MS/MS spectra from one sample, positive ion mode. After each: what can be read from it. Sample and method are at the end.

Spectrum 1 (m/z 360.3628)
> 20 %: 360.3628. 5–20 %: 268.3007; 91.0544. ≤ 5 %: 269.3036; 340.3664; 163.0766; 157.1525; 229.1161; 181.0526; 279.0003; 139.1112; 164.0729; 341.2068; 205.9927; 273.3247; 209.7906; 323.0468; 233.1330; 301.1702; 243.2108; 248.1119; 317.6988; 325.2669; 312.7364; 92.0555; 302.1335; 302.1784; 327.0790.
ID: Tentatively Cetalkonium, CCCCCCCCCCCCCCCC[N+](C)(C)Cc1ccccc1 or a related isomer (C25H46N, [M]+). It comes off at 433 s.

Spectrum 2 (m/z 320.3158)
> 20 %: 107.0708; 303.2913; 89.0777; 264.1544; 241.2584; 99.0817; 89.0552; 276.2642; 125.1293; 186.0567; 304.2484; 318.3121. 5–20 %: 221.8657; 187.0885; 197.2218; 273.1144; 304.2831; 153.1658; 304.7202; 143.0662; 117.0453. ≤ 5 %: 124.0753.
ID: Fragments with one fitting formula: 117.0453 C7H5N2+, 107.0708 C4H11O3+. No confident formula. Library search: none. It comes off at 461 s.

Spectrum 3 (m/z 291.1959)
> 20 %: 179.0709 [C10H11O3+]; 161.0596 [C10H9O2+]; 179.1158; 180.0722; 131.0007; 181.0740; 162.0641. 5–20 %: 153.1806; 162.1054.
ID: Tentative composition C18H27O3+. This ion alone may not settle the call. Confidence 0.67. It comes off at 447 s.

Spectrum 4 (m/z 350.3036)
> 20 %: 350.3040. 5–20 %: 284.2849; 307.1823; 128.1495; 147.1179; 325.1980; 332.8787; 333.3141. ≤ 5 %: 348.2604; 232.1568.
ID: Tentative composition C20H41NNaO2+. This ion alone may not settle the call. It comes off at 462 s.

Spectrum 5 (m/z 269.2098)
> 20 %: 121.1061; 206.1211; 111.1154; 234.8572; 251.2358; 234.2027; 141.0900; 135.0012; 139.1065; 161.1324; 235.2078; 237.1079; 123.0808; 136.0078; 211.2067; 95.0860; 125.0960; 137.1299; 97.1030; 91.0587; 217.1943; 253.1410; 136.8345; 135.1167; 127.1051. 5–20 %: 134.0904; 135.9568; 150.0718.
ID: Fragments with one fitting formula: 135.1167 C10H15+, 125.0960 C8H13O+, 123.0808 C8H11O+, 95.0860 C7H11+. No confident formula. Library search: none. It comes off at 376 s.

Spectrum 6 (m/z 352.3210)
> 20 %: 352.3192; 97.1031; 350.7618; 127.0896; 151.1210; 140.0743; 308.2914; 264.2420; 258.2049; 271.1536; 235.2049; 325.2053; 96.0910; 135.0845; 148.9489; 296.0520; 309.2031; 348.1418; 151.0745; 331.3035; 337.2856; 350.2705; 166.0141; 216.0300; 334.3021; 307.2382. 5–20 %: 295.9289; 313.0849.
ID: Tentative composition C22H42NO2+. Much of the strong signal is not assigned to this ion. It comes off at 442 s.

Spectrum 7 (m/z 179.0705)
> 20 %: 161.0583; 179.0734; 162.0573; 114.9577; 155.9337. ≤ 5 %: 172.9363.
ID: Ion C10H11O3+, likely [M+H]+ of C10H10O3; structure open. It comes off at 447 s.

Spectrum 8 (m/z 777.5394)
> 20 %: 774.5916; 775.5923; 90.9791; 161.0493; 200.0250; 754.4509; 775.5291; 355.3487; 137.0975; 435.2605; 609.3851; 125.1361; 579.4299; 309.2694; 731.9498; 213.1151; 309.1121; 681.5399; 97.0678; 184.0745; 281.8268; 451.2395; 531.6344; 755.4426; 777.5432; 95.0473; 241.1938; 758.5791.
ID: Tentative composition C40H78N2O10P+. It comes off at 467 s.

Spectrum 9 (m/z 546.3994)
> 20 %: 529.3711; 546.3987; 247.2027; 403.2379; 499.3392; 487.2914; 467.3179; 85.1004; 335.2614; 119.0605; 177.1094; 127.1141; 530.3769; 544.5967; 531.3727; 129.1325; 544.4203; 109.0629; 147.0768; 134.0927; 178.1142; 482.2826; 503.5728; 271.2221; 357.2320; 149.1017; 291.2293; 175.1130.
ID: Neutral losses: NH3 to 529.3711. Fragments with one fitting formula: 147.0768 C5H11N2O3+, 119.0605 C7H7N2+. No confident formula. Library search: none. It comes off at 401 s.

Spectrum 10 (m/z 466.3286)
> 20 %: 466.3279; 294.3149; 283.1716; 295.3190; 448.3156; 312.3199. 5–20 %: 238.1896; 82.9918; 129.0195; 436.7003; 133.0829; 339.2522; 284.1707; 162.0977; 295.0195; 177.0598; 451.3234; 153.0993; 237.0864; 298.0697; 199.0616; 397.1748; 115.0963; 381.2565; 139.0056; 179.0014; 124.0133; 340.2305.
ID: Tentative composition C23H49NO6P+. This scan alone may not settle the call. It comes off at 408 s.

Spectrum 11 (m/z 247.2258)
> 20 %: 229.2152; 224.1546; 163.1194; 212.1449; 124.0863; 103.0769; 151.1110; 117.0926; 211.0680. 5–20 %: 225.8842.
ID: Tentative composition C14H31O3+. This ion alone may not settle the call. Much of the strong signal is not assigned to this ion. It comes off at 435 s.

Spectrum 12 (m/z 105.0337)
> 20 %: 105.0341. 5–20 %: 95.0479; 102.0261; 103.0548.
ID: Tentative composition C7H5O+. Possibly formed in the source. It comes off at 382 s.

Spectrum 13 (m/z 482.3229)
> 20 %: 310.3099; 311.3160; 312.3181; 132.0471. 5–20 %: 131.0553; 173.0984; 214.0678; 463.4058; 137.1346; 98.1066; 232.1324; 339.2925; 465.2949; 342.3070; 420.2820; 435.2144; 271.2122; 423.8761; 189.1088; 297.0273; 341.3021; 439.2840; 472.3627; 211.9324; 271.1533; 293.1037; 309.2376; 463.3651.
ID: Neutral losses: NH3 to 465.2949, C2H8NO4P to 341.3021. No confident formula. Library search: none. It comes off at 395 s.

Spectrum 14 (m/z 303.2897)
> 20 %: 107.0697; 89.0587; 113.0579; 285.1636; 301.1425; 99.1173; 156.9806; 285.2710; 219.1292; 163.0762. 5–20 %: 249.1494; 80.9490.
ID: Tentative composition C18H39O3+. Much of the strong signal is not assigned to this ion. It comes off at 461 s.

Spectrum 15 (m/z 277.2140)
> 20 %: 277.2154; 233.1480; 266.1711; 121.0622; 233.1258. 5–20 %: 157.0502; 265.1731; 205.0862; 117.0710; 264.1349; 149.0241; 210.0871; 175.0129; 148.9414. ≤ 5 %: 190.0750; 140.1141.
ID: The ion is C16H30NaO2+. This ion alone may not settle the call. Much of the strong signal is not assigned to this ion. It comes off at 444 s.

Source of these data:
Organism: Homo sapiens
Mass spectrometer: maXis
Study design: Skin swabs from a single volunteer were collected at psoriasis lesions and at nearby healthy skin to compare skin metabolites. The design is a pilot observational comparison of lesional versus healthy skin, with blanks and empty swabs.
Clinical group: psoriasis
Method: C18 reverse phase, ESI positive, maXis
Material: skin swab
Extract: ethanol-water (1:1)
Data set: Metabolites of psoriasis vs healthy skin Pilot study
